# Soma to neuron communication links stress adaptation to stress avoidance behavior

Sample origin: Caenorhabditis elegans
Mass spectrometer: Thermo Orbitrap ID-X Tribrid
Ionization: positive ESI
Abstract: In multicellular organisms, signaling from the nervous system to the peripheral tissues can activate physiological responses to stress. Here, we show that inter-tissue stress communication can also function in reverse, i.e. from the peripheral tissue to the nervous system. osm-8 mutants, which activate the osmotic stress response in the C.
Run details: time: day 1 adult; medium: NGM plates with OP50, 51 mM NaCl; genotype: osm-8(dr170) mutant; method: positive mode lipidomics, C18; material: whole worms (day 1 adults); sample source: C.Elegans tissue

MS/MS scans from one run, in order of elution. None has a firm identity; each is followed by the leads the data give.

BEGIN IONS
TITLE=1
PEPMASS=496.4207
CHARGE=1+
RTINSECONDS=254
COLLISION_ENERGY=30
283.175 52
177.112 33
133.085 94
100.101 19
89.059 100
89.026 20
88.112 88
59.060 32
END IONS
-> Tentative composition C26H58NO7+. Confidence 0.68. The spectrum may be mixed.
Assigned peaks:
  283.175 C12H27O7+

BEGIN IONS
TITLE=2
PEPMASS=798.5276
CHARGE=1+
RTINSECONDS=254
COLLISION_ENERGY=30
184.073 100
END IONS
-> Likely formula C43H76NO10P ([M+H]+, ion C43H77NO10P+). Class: Glycerophospholipids. Confidence 0.87.
Structure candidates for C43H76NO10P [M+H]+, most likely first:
  CCCCCCCCCCCCCCC(=O)OCC(COP(=O)([O-])OCC[N+](C)(C)C)OC(=O)CCCC=CCC1C=CC(=O)C1C=CC(O)CCCCC, p=15%
  CCCCCCCCCCCCCCC(=O)OC(COC(=O)CCCC=CCC1C=CC(=O)C1C=CC(O)CCCCC)COP(=O)([O-])OCC[N+](C)(C)C, p=7%
  not listed, p=78%
Assigned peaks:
  184.073 C5H15NO4P+

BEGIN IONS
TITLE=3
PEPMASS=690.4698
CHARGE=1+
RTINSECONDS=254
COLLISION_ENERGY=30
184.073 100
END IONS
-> A weak lead: PS 30:0, C36H70NO10P, [M+H-H2O]+. Confidence 0.55.
Assigned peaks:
  184.073 C5H15NO4P+

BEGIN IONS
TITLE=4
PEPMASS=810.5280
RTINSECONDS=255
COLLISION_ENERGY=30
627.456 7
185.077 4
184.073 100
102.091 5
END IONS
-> Tentative composition C44H77NO10P+. Confidence 0.82. The spectrum may be mixed.
Assigned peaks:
  102.091 C5H12NO+
  184.073 C5H15NO4P+

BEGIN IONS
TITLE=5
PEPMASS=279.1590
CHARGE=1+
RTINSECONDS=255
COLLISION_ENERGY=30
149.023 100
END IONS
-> Likely formula C16H22O4 ([M+H]+, ion C16H23O4+). Class: Benzene and substituted derivatives. Confidence 0.75.
Structure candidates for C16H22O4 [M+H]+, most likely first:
  Dibutyl phthalate, CCCCOC(=O)c1ccccc1C(=O)OCCCC, p=32%
  Diisobutyl phthalate, CC(C)COC(=O)c1ccccc1C(=O)OCC(C)C, p=6%
  Octyl hydrogen phthalate, CCCCCCCCOC(=O)c1ccccc1C(=O)O, p=3%
  not listed, p=59%
Assigned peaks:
  149.023 C8H5O3+

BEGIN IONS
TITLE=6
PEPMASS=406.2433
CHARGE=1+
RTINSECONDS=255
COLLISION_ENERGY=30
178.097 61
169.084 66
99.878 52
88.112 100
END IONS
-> Tentative composition C19H36NO8+. This scan alone may not settle the call. Some main peaks are unassigned, so the spectrum may be mixed.

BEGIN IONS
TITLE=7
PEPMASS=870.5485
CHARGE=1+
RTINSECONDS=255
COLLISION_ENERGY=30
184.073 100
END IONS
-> Tentative composition C46H81NO12P+. Confidence 0.76.
Structure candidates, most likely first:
  CCCCCC(O)C=CC1C(=O)CC(O)C1CCCCCCC(=O)OC(COC(=O)CCCCCCCCc1oc(CCC)c(C)c1C)COP(=O)(O)OCC[N+](C)(C)C as [M+H]+, p=15%
  CCCCCC(O)C=CC1C(=O)CC(O)C1CCCCCCC(=O)OCC(COP(=O)(O)OCC[N+](C)(C)C)OC(=O)CCCCCCCCc1oc(CCC)c(C)c1C as [M+H]+, p=8%
  CCC=CCC(C=CC1C2CC(OO2)C1CC=CCCCC(=O)OC(COC(=O)CCCCCCCC=CCCCCCCCC)COP(=O)([O-])OCC[N+](C)(C)C)OO as [M+H]+, p=3%
  not listed, p=74%
Assigned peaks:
  184.073 C5H15NO4P+

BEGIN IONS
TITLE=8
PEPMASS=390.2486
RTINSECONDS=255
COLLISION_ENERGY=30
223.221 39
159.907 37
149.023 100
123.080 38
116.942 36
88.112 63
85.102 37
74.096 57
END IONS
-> Tentative composition C19H36NO7+. This scan alone may not settle the call. Confidence 0.77.
Assigned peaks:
  74.096 C4H12N+
  85.102 C6H13+
  88.112 C5H14N+
  123.080 C8H11O+
  149.023 C8H5O3+

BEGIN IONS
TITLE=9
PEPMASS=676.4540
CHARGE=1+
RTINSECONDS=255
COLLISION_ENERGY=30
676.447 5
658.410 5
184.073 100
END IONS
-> Likely the lipid PS 29:0 (C35H68NO10P, [M+H-H2O]+). Confidence 0.75.
Assigned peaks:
  184.073 C5H15NO4P+
  676.447 precursor

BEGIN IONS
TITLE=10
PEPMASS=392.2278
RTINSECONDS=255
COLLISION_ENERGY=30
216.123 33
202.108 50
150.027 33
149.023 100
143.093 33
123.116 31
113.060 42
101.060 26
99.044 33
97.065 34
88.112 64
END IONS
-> Tentative composition C18H34NO8+. This spectrum alone may not be enough to confirm it. Confidence 0.82. The spectrum may be mixed.
Assigned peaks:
  97.065 C6H9O+
  99.044 C5H7O2+
  101.060 C5H9O2+
  113.060 C6H9O2+
  123.116 C9H15+
  149.023 C8H5O3+
  202.108 C9H16NO4+
  216.123 C10H18NO4+

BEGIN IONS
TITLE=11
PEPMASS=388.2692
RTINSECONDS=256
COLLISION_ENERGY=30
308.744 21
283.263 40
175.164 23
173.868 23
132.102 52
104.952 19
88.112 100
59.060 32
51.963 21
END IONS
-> Tentative composition C20H38NO6+. This ion alone may not settle the call. Confidence 0.75. The spectrum may be mixed.
Assigned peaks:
  88.112 C5H14N+
  132.102 C6H14NO2+
  283.263 C18H35O2+

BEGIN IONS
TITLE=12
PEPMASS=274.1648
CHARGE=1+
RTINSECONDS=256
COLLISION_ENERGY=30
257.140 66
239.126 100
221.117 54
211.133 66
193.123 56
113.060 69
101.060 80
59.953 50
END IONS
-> Likely formula C13H20O5 ([M+NH4]+, ion C13H24NO5+). Confidence 0.96.
Assigned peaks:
  101.060 C5H9O2+
  113.060 C6H9O2+
  193.123 C12H17O2+ (CH7NO3 lost)
  211.133 C12H19O3+ (CH5NO2 lost)
  221.117 C13H17O3+ (2 H2O + NH3 lost)

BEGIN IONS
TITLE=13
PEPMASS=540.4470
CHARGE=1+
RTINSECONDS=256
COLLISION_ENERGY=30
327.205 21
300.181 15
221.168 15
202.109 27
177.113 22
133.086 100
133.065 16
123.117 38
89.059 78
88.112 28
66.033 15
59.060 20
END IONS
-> Composition C28H62NO8+; not identified further. Class: Organooxygen compounds. This scan alone may not settle the call. Confidence 0.97. The spectrum may be mixed.
Assigned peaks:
  123.117 C9H15+
  133.065 C9H9O+

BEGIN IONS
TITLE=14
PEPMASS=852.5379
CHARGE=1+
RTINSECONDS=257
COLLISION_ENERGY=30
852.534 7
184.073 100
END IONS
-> Tentative composition C46H79NO11P+. Class: Glycerophospholipids. Confidence 0.81.
Assigned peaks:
  184.073 C5H15NO4P+
  852.534 precursor

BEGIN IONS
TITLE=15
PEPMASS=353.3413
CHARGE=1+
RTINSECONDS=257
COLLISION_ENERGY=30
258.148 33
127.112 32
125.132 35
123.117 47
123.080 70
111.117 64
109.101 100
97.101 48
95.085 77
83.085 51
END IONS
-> Tentative composition C23H45O2+. Confidence 0.83. The spectrum may be mixed.
Assigned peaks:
  83.085 C6H11+
  95.085 C7H11+
  97.101 C7H13+
  109.101 C8H13+
  111.117 C8H15+
  123.080 C8H11O+
  123.117 C9H15+
  125.132 C9H17+
  127.112 C8H15O+

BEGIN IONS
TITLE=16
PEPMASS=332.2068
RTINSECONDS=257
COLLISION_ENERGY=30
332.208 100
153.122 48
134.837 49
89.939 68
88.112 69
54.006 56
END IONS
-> Tentative composition C16H30NO6+. This scan alone may not settle the call. Some main peaks are unassigned, so the spectrum may be mixed.

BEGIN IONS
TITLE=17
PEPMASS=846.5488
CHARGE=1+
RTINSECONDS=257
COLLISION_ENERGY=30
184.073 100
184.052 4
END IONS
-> Tentative composition C44H81NO12P+. Confidence 0.81.
Assigned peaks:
  184.073 C5H15NO4P+

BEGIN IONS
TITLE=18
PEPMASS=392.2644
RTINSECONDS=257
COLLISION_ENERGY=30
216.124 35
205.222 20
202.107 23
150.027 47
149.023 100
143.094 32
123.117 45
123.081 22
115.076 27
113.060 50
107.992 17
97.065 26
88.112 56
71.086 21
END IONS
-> Tentative composition C19H38NO7+. This ion alone may not settle the call. Confidence 0.68. The spectrum may be mixed.
Assigned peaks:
  71.086 C5H11+
  88.112 C5H14N+
  97.065 C6H9O+
  107.992 CH2NO5+
  113.060 C6H9O2+
  115.076 C6H11O2+
  123.081 C8H11O+
  123.117 C9H15+
  149.023 C8H5O3+
  202.107 C9H16NO4+

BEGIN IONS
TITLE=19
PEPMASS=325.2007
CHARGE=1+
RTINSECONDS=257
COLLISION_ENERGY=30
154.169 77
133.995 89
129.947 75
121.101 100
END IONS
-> Tentative composition C18H29O5+. Possibly formed in the source. Some main peaks are unassigned, so the spectrum may be mixed. The spectrum may be mixed.

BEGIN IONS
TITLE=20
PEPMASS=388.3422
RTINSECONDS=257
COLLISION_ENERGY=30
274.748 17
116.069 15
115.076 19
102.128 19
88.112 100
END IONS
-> Tentative composition C22H46NO4+. Confidence 0.89. The spectrum may be mixed.
Assigned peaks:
  88.112 C5H14N+
  102.128 C6H16N+
  115.076 C6H11O2+

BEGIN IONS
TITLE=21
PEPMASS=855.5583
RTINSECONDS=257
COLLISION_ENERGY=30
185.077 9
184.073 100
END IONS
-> Tentative composition C46H81NO11P+. The selected precursor is its M+1 isotope peak. Confidence 0.65.

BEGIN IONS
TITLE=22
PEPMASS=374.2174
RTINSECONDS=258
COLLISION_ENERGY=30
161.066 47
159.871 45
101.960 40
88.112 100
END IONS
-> Tentative composition C18H32NO7+. This scan alone may not settle the call. The spectrum may be mixed.

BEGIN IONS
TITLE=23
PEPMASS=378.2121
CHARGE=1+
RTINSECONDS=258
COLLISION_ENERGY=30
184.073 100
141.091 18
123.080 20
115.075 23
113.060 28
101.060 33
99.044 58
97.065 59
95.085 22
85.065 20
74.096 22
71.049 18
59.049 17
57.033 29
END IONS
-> Fragments with one fitting formula: 141.091 C8H13O2+, 123.080 C8H11O+, 115.075 C6H11O2+, 113.060 C6H9O2+, 101.060 C5H9O2+, 99.044 C5H7O2+, 97.065 C6H9O+, 95.085 C7H11+, 85.065 C5H9O+, 74.096 C4H12N+, 71.049 C4H7O+, 59.049 C3H7O+, 57.033 C3H5O+.

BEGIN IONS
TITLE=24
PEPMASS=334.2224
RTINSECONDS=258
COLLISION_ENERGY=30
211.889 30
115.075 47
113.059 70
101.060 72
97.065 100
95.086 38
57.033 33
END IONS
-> Tentative composition C16H32NO6+. Confidence 0.89. The spectrum may be mixed.
Assigned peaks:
  57.033 C3H5O+
  95.086 C7H11+
  97.065 C6H9O+
  101.060 C5H9O2+
  113.059 C6H9O2+
  115.075 C6H11O2+

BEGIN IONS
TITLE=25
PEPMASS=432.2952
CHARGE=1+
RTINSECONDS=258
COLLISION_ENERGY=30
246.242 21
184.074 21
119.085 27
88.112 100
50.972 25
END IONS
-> Tentative composition C22H42NO7+. This scan alone may not settle the call. Confidence 0.71. The spectrum may be mixed.
Assigned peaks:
  88.112 C5H14N+
  119.085 C9H11+
  184.074 C12H10NO+
  246.242 C14H32NO2+

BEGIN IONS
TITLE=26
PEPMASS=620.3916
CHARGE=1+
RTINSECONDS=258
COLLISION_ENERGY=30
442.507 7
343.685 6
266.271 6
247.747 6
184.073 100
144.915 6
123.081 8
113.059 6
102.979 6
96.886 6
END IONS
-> Tentative composition C31H59NO9P+.
Assigned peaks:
  113.059 C6H9O2+
  123.081 C8H11O+
  184.073 C5H15NO4P+

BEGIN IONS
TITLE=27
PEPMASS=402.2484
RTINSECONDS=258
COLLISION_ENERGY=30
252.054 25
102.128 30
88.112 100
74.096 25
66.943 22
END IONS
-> Tentative composition C20H36NO7+. Confidence 0.85. The spectrum may be mixed.
Assigned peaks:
  74.096 C4H12N+
  88.112 C5H14N+
  102.128 C6H16N+

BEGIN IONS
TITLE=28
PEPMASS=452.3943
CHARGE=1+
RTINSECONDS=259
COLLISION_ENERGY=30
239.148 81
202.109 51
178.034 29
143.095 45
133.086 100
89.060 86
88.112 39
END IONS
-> Tentative composition C24H54NO6+. Class: Organooxygen compounds. Confidence 0.80. The spectrum may be mixed.
Assigned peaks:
  239.148 C10H23O6+

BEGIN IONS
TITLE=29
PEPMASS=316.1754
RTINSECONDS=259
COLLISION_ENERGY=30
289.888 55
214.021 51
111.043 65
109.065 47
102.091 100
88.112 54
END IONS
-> Tentative composition C15H26NO6+. Confidence 0.69. The spectrum may be mixed.
Assigned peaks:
  88.112 C5H14N+
  102.091 C5H12NO+
  109.065 C7H9O+
  111.043 C6H7O2+
